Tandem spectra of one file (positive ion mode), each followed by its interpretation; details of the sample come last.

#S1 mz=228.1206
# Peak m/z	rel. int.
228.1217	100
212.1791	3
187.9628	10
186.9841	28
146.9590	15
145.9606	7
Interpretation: Ion formula C9H19NNaO4+; adduct and structure open. Another ion of the same compound would help confirm this. RT 9.7 min.

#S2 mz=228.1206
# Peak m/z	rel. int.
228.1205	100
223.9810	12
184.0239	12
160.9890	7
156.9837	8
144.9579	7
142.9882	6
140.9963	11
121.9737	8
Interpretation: Ion formula C9H19NNaO4+; adduct and structure open. Another ion of the same compound would help confirm this. RT 9.8 min.

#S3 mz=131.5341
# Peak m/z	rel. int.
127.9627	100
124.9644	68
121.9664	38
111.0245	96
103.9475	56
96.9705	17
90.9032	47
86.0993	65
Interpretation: Reads as inorganic or metal-containing ion. A better scan would help confirm this. RT 9.8 min.

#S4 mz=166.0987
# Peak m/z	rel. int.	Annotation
166.0963	100	precursor
125.0825	11
124.0878	16	C6H10N3+ loss of C2H2O
Interpretation: C8H12N3O+; most likely C8H11N3O as [M+H]+. No structure assigned. A better scan would help confirm this. RT 9.8 min.
Chance of each structure for C8H11N3O [M+H]+: N-(4,6-dimethylpyrimidin-2-yl)acetamide, CC(=O)Nc1nc(C)cc(C)n1 28% | N-(2,4-diaminophenyl)acetamide, CC(=O)Nc1ccc(N)cc1N 4% | something else 68%

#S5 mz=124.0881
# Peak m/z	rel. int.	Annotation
124.0877	100	precursor
115.9673	1
83.0610	1	C4H7N2+ loss of C2H3N
Interpretation: Ion formula C6H10N3+; adduct and structure open. A better scan would help confirm this. RT 9.9 min.

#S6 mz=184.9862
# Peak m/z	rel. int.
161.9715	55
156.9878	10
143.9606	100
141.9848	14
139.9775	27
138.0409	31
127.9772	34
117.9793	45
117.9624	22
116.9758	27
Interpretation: Reads as inorganic or metal-containing ion. A better scan would help confirm this. RT 9.9 min.

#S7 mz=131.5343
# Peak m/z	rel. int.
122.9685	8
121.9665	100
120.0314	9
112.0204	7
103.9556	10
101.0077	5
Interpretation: Reads as inorganic or metal-containing ion. RT 9.9 min.

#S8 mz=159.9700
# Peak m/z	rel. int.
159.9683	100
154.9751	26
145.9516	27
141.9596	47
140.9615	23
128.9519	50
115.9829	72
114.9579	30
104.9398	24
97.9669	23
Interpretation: Reads as inorganic or metal-containing ion. A better scan would help confirm this. RT 10.0 min.

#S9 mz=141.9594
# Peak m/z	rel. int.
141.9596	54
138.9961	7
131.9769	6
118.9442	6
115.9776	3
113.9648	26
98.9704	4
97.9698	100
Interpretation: Reads as inorganic or metal-containing ion. RT 10.0 min.

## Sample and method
Organism or sample type: Homo sapiens
Instrument: maXis
Preparation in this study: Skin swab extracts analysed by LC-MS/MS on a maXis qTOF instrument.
Material: skin swab extract
Title: skin swabs
Tags: skin swabs, lesions
